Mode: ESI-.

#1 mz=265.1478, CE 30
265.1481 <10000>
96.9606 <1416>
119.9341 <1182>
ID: Ion C12H25O4S-, likely [M-H]- of C12H26O4S; structure open. This scan alone may not settle the call. (p = 0.74). Eluted at 73 s.
Possible structures for C12H26O4S [M-H]- (probability): Dodecyl sulfate, CCCCCCCCCCCCOS(=O)(=O)O, p=0.21; none of these, p=0.79
Peak assignments: 265.1481 C12H25O4S- (precursor); 96.9606 HO4S- loss of C12H24

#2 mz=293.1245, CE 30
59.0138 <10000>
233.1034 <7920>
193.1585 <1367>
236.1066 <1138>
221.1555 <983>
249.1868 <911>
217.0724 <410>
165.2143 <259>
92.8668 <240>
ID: Tentative composition C12H21O8-. This ion alone may not settle the call. (p = 0.80) The spectrum may be mixed. Eluted at 71 s.
Peak assignments: 233.1034 C10H17O6- loss of C2H4O2; 217.0724 C9H13O6- loss of C3H8O2; 59.0138 C2H3O2-

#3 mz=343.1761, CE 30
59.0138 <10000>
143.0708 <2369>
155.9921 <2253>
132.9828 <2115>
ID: Tentative composition C17H27O7-. (p = 0.85) The spectrum may be mixed. Eluted at 73 s.
Peak assignments: 143.0708 C7H11O3-; 59.0138 C2H3O2-

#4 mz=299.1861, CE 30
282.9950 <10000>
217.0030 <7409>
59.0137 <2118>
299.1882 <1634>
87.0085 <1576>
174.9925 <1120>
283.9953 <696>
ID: Tentative composition C16H27O5-. This ion alone may not settle the call. The spectrum may be mixed. Eluted at 73 s.

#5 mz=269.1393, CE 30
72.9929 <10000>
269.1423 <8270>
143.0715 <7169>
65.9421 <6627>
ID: The ion is C14H21O5-. This scan alone may not settle the call. (p = 0.91) The spectrum may be mixed. Eluted at 73 s.
Peak assignments: 269.1423 C14H21O5- (precursor); 143.0715 C7H11O3- loss of C7H10O2; 72.9929 C2HO3- loss of C12H20O2

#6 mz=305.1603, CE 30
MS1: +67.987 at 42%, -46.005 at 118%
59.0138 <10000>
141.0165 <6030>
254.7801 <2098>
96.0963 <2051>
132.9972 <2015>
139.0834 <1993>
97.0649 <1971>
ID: Tentative composition C14H25O7-. This scan alone may not settle the call. Eluted at 70 s.

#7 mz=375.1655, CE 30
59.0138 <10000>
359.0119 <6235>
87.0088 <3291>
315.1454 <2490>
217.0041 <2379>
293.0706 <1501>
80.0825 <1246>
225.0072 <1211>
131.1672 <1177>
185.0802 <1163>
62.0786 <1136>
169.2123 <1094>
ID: Tentative composition C17H27O9-. The spectrum may be mixed. Eluted at 72 s.

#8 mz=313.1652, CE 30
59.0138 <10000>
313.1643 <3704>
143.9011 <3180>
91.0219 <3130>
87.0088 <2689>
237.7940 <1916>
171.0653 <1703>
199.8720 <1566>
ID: No confident match or formula. The spectrum may be mixed. Eluted at 72 s.

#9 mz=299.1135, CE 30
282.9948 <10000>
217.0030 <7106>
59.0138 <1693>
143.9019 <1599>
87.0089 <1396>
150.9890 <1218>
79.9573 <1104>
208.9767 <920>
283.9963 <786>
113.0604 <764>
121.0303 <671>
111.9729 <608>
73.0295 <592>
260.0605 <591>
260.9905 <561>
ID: No annotation. The spectrum may be mixed. Eluted at 72 s.

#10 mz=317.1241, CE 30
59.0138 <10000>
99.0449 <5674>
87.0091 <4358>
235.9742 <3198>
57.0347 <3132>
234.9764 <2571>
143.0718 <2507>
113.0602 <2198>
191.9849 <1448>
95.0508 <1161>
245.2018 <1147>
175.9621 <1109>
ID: Tentative composition C14H21O8-. This ion alone may not settle the call. (p = 0.62) The spectrum may be mixed. Eluted at 73 s.
Peak assignments: 143.0718 C7H11O3- loss of C7H10O5; 113.0602 C6H9O2-; 99.0449 C5H7O2-; 95.0508 C6H7O-; 87.0091 C3H3O3-; 59.0138 C2H3O2-; 57.0347 C3H5O-

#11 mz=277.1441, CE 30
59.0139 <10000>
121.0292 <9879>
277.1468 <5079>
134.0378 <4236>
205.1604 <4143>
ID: Ion C16H21O4-, likely [M-H]- of C16H22O4; structure open. (p = 0.88) The spectrum may be mixed. Eluted at 70 s.
Possible structures for C16H22O4 [M-H]- (probability): Dibutyl phthalate, CCCCOC(=O)c1ccccc1C(=O)OCCCC, p=0.26; none of these, p=0.74
Peak assignments: 277.1468 C16H21O4- (precursor); 205.1604 C14H21O- loss of C2O3; 134.0378 C8H6O2-•; 121.0292 C7H5O2- loss of C9H16O2; 59.0139 C2H3O2-

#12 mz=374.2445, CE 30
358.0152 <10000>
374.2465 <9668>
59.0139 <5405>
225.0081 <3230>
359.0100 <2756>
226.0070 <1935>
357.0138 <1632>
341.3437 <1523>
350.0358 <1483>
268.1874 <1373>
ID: Likely magnesium adduct ion: MgC17H38N2O3S-. (p = 0.55) The spectrum may be mixed. Eluted at 72 s.

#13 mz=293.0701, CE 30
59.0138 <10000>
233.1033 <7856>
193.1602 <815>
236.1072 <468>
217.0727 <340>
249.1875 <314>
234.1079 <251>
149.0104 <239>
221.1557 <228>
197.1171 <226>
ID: Tentative formulas, best first: C11H17O7S- 0.27. The spectrum may be mixed. Eluted at 72 s.

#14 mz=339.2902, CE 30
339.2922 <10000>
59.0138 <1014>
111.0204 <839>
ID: Tentative composition C21H39O3-. This scan alone may not settle the call. (p = 0.87) The spectrum may be mixed. Eluted at 73 s.
Peak assignments: 339.2922 C21H39O3- (precursor); 59.0138 C2H3O2-

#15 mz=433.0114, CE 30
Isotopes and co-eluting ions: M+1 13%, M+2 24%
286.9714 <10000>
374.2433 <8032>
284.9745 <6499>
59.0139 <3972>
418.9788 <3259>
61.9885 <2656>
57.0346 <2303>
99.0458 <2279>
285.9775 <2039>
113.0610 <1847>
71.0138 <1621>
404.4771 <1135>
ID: Unassigned. Eluted at 72 s.

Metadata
Instrument: Thermo Orbitrap ID-X Tribrid
Method: negative mode lipidomics, C18
Run type: pooled QC
Sample: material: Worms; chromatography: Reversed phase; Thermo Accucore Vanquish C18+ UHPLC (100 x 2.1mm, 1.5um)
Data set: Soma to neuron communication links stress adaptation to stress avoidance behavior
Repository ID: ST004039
